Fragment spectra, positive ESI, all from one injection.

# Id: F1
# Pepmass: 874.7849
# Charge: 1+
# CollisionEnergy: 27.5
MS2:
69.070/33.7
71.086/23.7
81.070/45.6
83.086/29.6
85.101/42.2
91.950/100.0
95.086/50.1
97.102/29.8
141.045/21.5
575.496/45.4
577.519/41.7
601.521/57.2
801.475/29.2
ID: Composition C55H104NO6+; not identified further. Likely class: Glycerolipids. Estimated probability 1.00. Observed at 1311 s.
Peak assignments: 601.521: C39H69O4+; 577.519: C37H69O4+; 575.496: C36H65NO4+•; 97.102: C7H13+; 95.086: C7H11+; 85.101: C6H13+; 83.086: C6H11+; 81.070: C6H9+; 71.086: C5H11+; 69.070: C5H9+

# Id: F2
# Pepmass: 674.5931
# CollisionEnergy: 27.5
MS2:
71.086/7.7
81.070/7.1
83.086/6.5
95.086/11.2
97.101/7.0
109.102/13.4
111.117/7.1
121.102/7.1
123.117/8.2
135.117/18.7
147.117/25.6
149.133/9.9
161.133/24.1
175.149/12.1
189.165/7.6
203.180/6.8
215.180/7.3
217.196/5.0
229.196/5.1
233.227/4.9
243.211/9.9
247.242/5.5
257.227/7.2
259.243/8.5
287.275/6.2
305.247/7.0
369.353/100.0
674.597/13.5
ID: Probably CE 18:1, C45H78O2, as [M+Na]+. What was isolated is the M+1 isotope of that ion. Estimated probability 0.72. Observed at 1308 s.

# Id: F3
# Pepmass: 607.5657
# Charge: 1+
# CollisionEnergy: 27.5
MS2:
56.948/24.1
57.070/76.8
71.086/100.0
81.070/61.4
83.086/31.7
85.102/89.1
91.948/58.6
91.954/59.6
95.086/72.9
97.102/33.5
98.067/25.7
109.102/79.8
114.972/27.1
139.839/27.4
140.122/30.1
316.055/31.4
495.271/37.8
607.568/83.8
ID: Likely formula C39H76O5 ([M+H-H2O]+, ion C39H75O4+). Likely class: Glycerolipids. Estimated probability 0.80. Observed at 1309 s.
Peak assignments: 607.568: C39H75O4+ precursor; 109.102: C8H13+; 97.102: C7H13+; 95.086: C7H11+; 85.102: C6H13+; 83.086: C6H11+; 81.070: C6H9+; 71.086: C5H11+; 57.070: C4H9+

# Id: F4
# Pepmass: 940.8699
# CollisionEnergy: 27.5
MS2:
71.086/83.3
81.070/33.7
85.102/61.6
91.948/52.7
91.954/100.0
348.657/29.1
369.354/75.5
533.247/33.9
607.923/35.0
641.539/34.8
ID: Tentative composition C61H114NO5+. Another ion of the same compound would help confirm this. Estimated probability 0.62. Observed at 1311 s.
Peak assignments: 641.539: C41H71NO4+•; 369.354: C27H45+; 85.102: C6H13+; 81.070: C6H9+; 71.086: C5H11+

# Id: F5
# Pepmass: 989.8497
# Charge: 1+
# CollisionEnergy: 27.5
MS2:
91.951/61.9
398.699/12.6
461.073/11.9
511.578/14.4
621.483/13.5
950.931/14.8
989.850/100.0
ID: Composition C63H114NaO6+; not identified further. A better scan would help confirm this. Much of the strong signal is not assigned to this ion. Observed at 1311 s.

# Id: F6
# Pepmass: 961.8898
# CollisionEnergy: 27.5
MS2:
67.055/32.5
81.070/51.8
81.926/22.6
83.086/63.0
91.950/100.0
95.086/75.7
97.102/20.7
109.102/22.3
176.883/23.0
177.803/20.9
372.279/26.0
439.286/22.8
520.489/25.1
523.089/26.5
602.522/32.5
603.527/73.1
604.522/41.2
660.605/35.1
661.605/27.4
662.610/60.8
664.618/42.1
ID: Tentative composition C61H118NO6+. What was isolated is the M+1 isotope of that ion. Estimated probability 0.87. Observed at 1308 s.

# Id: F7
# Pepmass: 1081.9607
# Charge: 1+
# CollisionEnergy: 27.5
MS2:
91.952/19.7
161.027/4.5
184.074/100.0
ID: Tentative composition C65H130N2O7P+. A better scan would help confirm this. Estimated probability 0.69. Observed at 1308 s.
Peak assignments: 184.074: C5H15NO4P+

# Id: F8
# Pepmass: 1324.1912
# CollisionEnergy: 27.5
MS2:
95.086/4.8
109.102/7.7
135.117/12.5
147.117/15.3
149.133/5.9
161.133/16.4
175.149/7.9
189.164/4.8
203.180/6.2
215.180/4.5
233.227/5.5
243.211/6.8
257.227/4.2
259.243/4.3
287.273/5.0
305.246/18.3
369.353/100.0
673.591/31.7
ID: A weak lead: CE 18:1, C45H78O2, [2M+Na]+. Another ion of the same compound would help confirm this. Estimated probability 0.67. The spectrum may be mixed. Observed at 1308 s.
Peak assignments: 305.246: C18H34NaO2+; 259.243: C19H31+; 257.227: C19H29+; 243.211: C18H27+; 233.227: C17H29+; 215.180: C16H23+; 203.180: C15H23+; 189.164: C14H21+; 175.149: C13H19+; 161.133: C12H17+; 149.133: C11H17+; 147.117: C11H15+; 135.117: C10H15+; 109.102: C8H13+; 95.086: C7H11+

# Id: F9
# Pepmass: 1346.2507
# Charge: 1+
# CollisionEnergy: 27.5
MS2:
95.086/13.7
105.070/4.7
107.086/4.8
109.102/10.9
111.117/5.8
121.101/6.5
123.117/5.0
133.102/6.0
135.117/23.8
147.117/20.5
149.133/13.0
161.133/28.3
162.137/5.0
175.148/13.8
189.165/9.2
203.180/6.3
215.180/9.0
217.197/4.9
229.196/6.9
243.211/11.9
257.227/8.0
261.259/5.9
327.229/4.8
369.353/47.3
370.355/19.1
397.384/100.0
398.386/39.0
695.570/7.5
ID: Low-mass fragments fit 161.133 C12H17+, 149.133 C11H17+, 147.117 C11H15+, 135.117 C10H15+, 133.102 C10H13+, 123.117 C9H15+, 121.101 C9H13+, 111.117 C8H15+, 109.102 C8H13+, 95.086 C7H11+. Formula: undetermined. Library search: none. Observed at 1308 s.

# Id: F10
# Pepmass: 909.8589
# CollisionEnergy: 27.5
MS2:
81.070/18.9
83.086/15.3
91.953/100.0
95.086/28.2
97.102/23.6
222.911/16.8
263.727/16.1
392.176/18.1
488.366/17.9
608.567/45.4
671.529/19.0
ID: Composition C56H113N2O6+; not identified further. Another ion of the same compound would help confirm this. Observed at 1309 s.

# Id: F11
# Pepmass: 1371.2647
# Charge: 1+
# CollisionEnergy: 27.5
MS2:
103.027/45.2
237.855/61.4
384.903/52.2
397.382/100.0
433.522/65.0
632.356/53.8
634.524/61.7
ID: Composition C94H164NO4+; not identified further. Another ion of the same compound would help confirm this. Much of the strong signal is not assigned to this ion. Observed at 1309 s.

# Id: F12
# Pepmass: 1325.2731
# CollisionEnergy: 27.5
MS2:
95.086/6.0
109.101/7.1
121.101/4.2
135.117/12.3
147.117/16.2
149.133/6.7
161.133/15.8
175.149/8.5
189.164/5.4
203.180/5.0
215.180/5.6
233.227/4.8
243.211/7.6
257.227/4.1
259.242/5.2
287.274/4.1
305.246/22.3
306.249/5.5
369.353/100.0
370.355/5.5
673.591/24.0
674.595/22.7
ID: Low-mass fragments fit 161.133 C12H17+, 149.133 C11H17+, 147.117 C11H15+, 135.117 C10H15+, 109.101 C8H13+, 95.086 C7H11+. Formula: undetermined. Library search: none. Observed at 1312 s.

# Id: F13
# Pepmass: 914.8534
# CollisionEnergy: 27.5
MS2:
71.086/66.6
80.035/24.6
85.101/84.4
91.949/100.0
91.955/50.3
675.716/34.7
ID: Composition C59H112NO5+; not identified further. A better scan would help confirm this. Observed at 1311 s.

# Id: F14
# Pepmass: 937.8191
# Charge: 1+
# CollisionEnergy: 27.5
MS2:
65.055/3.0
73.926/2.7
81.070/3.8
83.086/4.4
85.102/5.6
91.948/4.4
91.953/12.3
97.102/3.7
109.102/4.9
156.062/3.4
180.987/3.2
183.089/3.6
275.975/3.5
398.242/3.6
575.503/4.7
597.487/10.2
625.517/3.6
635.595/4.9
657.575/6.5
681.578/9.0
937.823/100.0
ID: Tentative composition C59H110NaO6+. Likely class: Glycerolipids. A better scan would help confirm this. Estimated probability 0.84. Observed at 1308 s.
Peak assignments: 937.823: C59H110NaO6+ precursor; 681.578: C43H78NaO4+; 625.517: C39H70NaO4+; 597.487: C37H66NaO4+; 109.102: C8H13+; 97.102: C7H13+; 85.102: C6H13+; 83.086: C6H11+; 81.070: C6H9+

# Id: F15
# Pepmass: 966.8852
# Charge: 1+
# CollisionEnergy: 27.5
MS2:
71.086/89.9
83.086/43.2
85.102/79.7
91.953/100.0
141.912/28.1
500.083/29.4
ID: Tentative composition C63H116NO5+. Another ion of the same compound would help confirm this. Estimated probability 0.54. Observed at 1311 s.
Peak assignments: 85.102: C6H13+; 83.086: C6H11+; 71.086: C5H11+

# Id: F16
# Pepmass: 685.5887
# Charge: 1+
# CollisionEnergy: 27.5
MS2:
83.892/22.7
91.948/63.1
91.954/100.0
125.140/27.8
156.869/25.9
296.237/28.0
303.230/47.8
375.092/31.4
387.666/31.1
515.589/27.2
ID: Likely inorganic or metal-containing ion. Estimated probability 0.65. Observed at 1308 s.

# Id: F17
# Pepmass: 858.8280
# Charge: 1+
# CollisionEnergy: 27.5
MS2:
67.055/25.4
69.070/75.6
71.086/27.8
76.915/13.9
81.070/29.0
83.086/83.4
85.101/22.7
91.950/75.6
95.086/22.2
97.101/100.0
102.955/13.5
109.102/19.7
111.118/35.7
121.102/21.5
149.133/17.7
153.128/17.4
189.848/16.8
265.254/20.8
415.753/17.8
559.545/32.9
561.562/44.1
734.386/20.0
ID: Tentative composition C56H108NO4+. Another ion of the same compound would help confirm this. Estimated probability 0.65. Observed at 1311 s.
Peak assignments: 561.562: C38H73O2+; 559.545: C38H71O2+; 265.254: C18H33O+; 153.128: C10H17O+; 149.133: C11H17+; 121.102: C9H13+; 111.118: C8H15+; 109.102: C8H13+; 97.101: C7H13+; 95.086: C7H11+; 85.101: C6H13+; 83.086: C6H11+; 81.070: C6H9+; 71.086: C5H11+; 69.070: C5H9+; 67.055: C5H7+

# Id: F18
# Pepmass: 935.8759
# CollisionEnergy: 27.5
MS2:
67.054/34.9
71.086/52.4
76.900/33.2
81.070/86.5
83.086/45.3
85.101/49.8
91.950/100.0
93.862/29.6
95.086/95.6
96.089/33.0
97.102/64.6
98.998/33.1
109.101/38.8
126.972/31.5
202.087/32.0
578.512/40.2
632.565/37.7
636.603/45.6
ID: Composition C58H115N2O6+; not identified further. Another ion of the same compound would help confirm this. Estimated probability 0.94. Observed at 1308 s.
Peak assignments: 578.512: C36H68NO4+; 202.087: C12H12NO2+; 109.101: C8H13+; 97.102: C7H13+; 95.086: C7H11+; 85.101: C6H13+; 83.086: C6H11+; 81.070: C6H9+; 71.086: C5H11+; 67.054: C5H7+

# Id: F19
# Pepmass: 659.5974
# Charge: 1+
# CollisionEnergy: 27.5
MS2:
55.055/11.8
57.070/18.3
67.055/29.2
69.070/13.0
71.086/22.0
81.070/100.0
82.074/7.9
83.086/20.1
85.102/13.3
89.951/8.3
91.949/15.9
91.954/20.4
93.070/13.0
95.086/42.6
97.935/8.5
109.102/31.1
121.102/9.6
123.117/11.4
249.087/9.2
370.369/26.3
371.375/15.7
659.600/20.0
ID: Likely formula C43H80O5 ([M+H-H2O]+, ion C43H79O4+). Likely class: Glycerolipids. Estimated probability 0.88. Observed at 1308 s.
Peak assignments: 659.600: C43H79O4+ precursor; 123.117: C9H15+; 121.102: C9H13+; 109.102: C8H13+; 95.086: C7H11+; 93.070: C7H9+; 85.102: C6H13+; 83.086: C6H11+; 81.070: C6H9+; 71.086: C5H11+; 69.070: C5H9+; 67.055: C5H7+; 57.070: C4H9+; 55.055: C4H7+

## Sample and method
Species: Mus musculus
Mass spectrometer: Thermo Q Exactive Orbitrap
This injection: treatment: dimethyl fumarate; medium: high-fat diet; material: blood plasma; chromatography: Reversed phase; Thermo Acclaim C30 (150 x 2.1mm,3um); diet: HFD; sample source: Plasma
Dataset: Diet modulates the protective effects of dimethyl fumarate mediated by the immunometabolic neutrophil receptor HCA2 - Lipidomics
